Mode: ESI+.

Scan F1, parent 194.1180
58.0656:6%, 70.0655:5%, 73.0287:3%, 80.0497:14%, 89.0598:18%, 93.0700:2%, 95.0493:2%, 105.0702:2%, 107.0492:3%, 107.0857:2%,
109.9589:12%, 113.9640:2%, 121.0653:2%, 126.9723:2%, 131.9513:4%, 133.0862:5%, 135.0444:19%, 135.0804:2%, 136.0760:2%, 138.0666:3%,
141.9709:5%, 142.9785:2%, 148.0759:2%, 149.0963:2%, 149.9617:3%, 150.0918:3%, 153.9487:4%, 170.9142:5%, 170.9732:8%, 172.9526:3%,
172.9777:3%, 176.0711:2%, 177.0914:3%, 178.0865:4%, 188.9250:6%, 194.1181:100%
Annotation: Likely formula C11H15NO2 ([M+H]+, ion C11H16NO2+). Confidence 0.83. RT 1.0 min.
Annotated peaks: 58.0656 C3H8N+ | 70.0655 C4H8N+ | 73.0287 C3H5O2+ | 80.0497 C5H6N+ | 93.0700 C7H9+ | 95.0493 C6H7O+ (C5H9NO lost) | 105.0702 C8H9+ (C3H7NO2 lost) | 107.0492 C7H7O+ (C4H9NO lost) | 107.0857 C8H11+ (C3H5NO2 lost) | 121.0653 C8H9O+ (C3H7NO lost) | 135.0444 C8H7O2+ (C3H9N lost) | 135.0804 C9H11O+ (C2H5NO lost) | 136.0760 C8H10NO+ (C3H6O lost) | 148.0759 C9H10NO+ (C2H6O lost) | 149.0963 C10H13O+ (CH3NO lost) | 150.0918 C9H12NO+ (C2H4O lost) | 177.0914 C11H13O2+ (NH3 lost) | 178.0865 C10H12NO2+ (CH4 lost) | 194.1181 C11H16NO2+ precursor

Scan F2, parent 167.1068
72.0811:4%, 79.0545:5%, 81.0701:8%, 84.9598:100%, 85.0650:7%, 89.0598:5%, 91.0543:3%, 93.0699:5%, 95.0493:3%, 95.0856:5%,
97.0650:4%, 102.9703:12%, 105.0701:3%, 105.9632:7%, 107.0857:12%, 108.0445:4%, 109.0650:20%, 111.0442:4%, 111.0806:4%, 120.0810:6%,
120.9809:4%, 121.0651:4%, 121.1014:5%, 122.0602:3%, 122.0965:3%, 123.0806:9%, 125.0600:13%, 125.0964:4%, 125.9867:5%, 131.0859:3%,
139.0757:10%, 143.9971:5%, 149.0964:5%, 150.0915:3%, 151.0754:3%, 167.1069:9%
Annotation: Likely formula C10H14O2 ([M+H]+, ion C10H15O2+). Much of the strong signal is not assigned to this ion. RT 1.0 min.

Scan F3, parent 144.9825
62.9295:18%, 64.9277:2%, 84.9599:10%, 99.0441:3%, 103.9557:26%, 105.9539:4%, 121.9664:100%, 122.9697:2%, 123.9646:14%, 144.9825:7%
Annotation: Likely inorganic or metal-containing ion. Confidence 0.80. RT 1.1 min.

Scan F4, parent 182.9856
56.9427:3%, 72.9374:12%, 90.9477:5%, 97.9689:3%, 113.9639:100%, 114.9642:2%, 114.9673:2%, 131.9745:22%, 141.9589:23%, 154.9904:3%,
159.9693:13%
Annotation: Likely inorganic or metal-containing ion. Confidence 0.80. RT 1.1 min.

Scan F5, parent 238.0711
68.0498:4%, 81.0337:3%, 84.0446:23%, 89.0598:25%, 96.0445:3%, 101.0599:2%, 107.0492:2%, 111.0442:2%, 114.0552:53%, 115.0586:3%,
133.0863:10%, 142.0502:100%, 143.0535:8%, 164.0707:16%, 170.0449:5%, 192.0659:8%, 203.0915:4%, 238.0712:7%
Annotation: [M+H]+ of C11H11NO5; best candidate, uncertain: O=C(CN1C(=O)CCC1C(=O)O)c1ccco1. Class: Carboxylic acids and derivatives. Confidence 0.69. RT 1.1 min.
Chance of each structure for C11H11NO5 [M+H]+: O=C(CN1C(=O)CCC1C(=O)O)c1ccco1 (0.69) | other (0.31)
Annotated peaks: 68.0498 C4H6N+ | 84.0446 C4H6NO+ | 114.0552 C5H8NO2+ | 142.0502 C6H8NO3+ (C5H4O2 lost) | 164.0707 C9H10NO2+ (C2H2O3 lost) | 170.0449 C7H8NO4+ (C4H4O lost) | 192.0659 C10H10NO3+ (CH2O2 lost) | 238.0712 C11H12NO5+ precursor

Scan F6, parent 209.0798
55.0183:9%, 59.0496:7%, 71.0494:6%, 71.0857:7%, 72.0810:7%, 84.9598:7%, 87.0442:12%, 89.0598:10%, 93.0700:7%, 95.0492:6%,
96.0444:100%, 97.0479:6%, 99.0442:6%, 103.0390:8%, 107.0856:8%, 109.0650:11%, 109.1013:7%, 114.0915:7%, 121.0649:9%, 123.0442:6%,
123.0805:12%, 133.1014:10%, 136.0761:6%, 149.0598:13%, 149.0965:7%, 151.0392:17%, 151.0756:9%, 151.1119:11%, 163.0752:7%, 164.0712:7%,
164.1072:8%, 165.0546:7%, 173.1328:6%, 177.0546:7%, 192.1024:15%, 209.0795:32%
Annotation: Mass differences fit C2H4O2 to 149.0598, C3H2O3 to 123.0805. By mass alone: 149.0965 C10H13O+, 136.0761 C8H10NO+, 133.1014 C10H13+, 123.0805 C8H11O+, 123.0442 C7H7O2+, 121.0649 C8H9O+, 109.1013 C8H13+, 109.0650 C7H9O+, 107.0856 C8H11+, 103.0390 C4H7O3+, 99.0442 C5H7O2+, 95.0492 C6H7O+, 93.0700 C7H9+, 89.0598 C4H9O2+, 87.0442 C4H7O2+, 72.0810 C4H10N+, 71.0857 C5H11+, 71.0494 C4H7O+, 59.0496 C3H7O+, 55.0183 C3H3O+. Formula: undetermined. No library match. RT 1.2 min.

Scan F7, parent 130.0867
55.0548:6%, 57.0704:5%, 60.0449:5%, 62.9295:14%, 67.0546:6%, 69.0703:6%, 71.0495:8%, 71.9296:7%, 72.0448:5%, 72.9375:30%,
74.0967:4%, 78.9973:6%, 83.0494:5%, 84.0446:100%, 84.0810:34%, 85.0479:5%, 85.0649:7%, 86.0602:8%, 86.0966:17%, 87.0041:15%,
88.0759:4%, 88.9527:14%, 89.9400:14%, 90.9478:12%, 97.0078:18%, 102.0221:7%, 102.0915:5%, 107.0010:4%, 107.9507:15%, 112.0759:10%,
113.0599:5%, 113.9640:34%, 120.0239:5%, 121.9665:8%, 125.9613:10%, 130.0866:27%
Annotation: Likely formula C6H11NO2 ([M+H]+, ion C6H12NO2+). RT 1.2 min.

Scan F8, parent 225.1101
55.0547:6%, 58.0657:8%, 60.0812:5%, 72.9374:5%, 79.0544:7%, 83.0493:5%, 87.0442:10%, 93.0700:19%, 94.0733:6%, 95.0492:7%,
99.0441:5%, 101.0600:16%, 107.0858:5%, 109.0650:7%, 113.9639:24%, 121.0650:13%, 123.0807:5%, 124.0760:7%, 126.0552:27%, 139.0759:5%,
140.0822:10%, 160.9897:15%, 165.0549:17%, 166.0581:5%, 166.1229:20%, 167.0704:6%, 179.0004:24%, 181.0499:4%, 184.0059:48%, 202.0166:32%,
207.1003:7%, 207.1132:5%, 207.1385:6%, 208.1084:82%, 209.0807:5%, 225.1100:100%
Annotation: Best ion formula, uncertain: C10H18NaO4+. A better scan would help confirm this. RT 1.3 min.

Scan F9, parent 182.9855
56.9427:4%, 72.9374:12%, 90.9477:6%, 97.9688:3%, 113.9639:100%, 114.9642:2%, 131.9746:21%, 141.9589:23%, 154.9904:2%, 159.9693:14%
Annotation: Likely inorganic or metal-containing ion. Confidence 0.80. RT 1.3 min.

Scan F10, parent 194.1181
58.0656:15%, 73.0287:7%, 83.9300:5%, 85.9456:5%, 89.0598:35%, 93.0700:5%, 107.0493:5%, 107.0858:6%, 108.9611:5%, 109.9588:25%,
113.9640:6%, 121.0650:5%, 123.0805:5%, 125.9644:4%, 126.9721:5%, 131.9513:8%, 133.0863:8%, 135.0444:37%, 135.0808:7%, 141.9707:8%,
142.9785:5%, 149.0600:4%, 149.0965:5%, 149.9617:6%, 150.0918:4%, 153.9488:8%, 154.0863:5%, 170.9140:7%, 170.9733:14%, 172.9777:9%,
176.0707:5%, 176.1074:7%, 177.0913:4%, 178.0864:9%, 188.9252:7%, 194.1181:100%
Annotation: Best ion formula, uncertain: C11H16NO2+. Confidence 0.52. RT 1.3 min.
Chance of each structure: (4-carboxyphenyl)methyl-trimethylazanium, C[N+](C)(C)Cc1ccc(C(=O)O)cc1 as [M]+ (0.23) | 1,3-Benzodioxolylbutanamine, CCC(N)Cc1ccc2c(c1)OCO2 as [M+H]+ (0.08) | other (0.69)
Annotated peaks: 58.0656 C3H8N+ | 73.0287 C3H5O2+ | 93.0700 C7H9+ | 107.0493 C7H7O+ (C4H9NO lost) | 107.0858 C8H11+ (C3H5NO2 lost) | 121.0650 C8H9O+ (C3H7NO lost) | 123.0805 C8H11O+ (C3H5NO lost) | 135.0444 C8H7O2+ (C3H9N lost) | 135.0808 C9H11O+ (C2H5NO lost) | 149.0600 C9H9O2+ (C2H7N lost) | 149.0965 C10H13O+ (CH3NO lost) | 150.0918 C9H12NO+ (C2H4O lost) | 154.0863 C8H12NO2+ (C3H4 lost) | 176.1074 C11H14NO+ (H2O lost) | 177.0913 C11H13O2+ (NH3 lost) | 178.0864 C10H12NO2+ (CH4 lost) | 194.1181 C11H16NO2+ precursor

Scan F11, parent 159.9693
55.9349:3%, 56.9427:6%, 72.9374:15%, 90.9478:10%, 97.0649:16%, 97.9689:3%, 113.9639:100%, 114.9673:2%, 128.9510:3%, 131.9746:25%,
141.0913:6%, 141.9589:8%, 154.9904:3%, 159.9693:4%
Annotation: Likely inorganic or metal-containing ion. Confidence 0.80. RT 1.3 min.

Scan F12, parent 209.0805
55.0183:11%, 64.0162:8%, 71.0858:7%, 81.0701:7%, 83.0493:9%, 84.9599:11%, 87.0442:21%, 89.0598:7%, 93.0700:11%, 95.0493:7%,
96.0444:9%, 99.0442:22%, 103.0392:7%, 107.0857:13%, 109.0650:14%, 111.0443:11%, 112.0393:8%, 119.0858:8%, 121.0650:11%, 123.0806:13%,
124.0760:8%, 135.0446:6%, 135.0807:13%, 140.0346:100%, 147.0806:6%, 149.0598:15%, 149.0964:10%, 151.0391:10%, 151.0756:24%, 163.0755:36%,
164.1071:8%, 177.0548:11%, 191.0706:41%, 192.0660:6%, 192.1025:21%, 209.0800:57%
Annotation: The ion is C11H13O4+. A better scan would help confirm this. Confidence 0.95. RT 1.3 min.
Chance of each structure for C11H12O4 [M+H]+: 5-(3,4-Dihydroxybenzyl)-4,5-dihydrofuran-2(3H)-one, O=C1CCC(Cc2ccc(O)c(O)c2)O1 (0.20) | other (0.80)
Annotated peaks: 55.0183 C3H3O+ | 81.0701 C6H9+ | 83.0493 C5H7O+ | 87.0442 C4H7O2+ | 89.0598 C4H9O2+ | 93.0700 C7H9+ | 95.0493 C6H7O+ | 99.0442 C5H7O2+ | 103.0392 C4H7O3+ | 107.0857 C8H11+ | 109.0650 C7H9O+ | 111.0443 C6H7O2+ (C5H6O2 lost) | 119.0858 C9H11+ (C2H2O4 lost) | 121.0650 C8H9O+ (C3H4O3 lost) | 123.0806 C8H11O+ (C3H2O3 lost) | 135.0446 C8H7O2+ (C3H6O2 lost) | 135.0807 C9H11O+ (C2H2O3 lost) | 147.0806 C10H11O+ (CH2O3 lost) | 149.0598 C9H9O2+ (C2H4O2 lost) | 151.0391 C8H7O3+ (C3H6O lost) | 151.0756 C9H11O2+ (C2H2O2 lost) | 163.0755 C10H11O2+ (CH2O2 lost) | 177.0548 C10H9O3+ (CH4O lost) | 191.0706 C11H11O3+ (H2O lost) | 209.0800 C11H13O4+ precursor

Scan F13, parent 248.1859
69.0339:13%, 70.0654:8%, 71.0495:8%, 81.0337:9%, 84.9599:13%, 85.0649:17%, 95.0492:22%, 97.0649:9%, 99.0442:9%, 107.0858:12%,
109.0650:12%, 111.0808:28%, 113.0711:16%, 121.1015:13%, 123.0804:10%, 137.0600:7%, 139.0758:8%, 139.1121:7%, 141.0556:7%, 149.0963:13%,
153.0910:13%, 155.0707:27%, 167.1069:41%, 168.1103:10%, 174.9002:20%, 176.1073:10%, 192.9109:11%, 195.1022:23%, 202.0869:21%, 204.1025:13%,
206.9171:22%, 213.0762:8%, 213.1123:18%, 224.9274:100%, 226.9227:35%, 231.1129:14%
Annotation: Likely formula C12H22O4 ([M+NH4]+, ion C12H26NO4+). Much of the strong signal is not assigned to this ion. RT 1.3 min.

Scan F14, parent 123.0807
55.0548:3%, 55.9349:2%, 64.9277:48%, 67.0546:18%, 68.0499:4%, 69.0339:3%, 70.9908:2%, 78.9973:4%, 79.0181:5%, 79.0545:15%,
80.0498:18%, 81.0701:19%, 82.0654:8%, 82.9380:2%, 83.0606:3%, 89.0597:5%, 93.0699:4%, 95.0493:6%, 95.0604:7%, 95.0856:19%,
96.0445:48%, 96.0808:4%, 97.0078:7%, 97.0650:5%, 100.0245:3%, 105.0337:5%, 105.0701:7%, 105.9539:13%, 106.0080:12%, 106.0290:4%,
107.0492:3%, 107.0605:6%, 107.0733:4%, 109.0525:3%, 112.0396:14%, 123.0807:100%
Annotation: The ion is C8H11O+. RT 1.4 min.

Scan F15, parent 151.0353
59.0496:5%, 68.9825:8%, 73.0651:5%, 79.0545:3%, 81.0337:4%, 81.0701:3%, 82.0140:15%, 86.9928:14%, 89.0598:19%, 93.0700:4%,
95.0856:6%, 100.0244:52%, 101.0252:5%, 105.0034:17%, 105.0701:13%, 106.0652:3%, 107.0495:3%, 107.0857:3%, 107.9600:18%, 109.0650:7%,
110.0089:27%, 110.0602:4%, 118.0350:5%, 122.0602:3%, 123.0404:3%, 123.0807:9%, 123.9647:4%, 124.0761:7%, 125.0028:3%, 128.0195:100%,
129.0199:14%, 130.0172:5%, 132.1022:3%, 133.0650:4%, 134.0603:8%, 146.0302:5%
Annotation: Reads as magnesium adduct ion (MgC5H7N2O2+). Confidence 0.79. RT 1.4 min.

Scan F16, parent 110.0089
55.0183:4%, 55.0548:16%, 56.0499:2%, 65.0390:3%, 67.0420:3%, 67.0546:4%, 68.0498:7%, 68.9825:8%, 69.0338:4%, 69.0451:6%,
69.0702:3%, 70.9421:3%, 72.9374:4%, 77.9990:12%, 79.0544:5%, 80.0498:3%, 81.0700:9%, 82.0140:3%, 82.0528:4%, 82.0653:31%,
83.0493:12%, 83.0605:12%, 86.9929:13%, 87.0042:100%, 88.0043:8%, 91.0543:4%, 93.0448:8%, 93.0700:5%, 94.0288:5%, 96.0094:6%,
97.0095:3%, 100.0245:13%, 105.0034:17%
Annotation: Reads as magnesium adduct ion (MgC3H4NO2+). Confidence 0.79. RT 1.4 min.

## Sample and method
Sample origin: Homo sapiens
Acquired on: Q Exactive
Study design: Untargeted LC-MS metabolomics of human stool samples from an Alzheimer's disease research center cohort.
Material: stool
Study: U19 Stanford ADRC Samples
Tags: metabolomics, stool samples
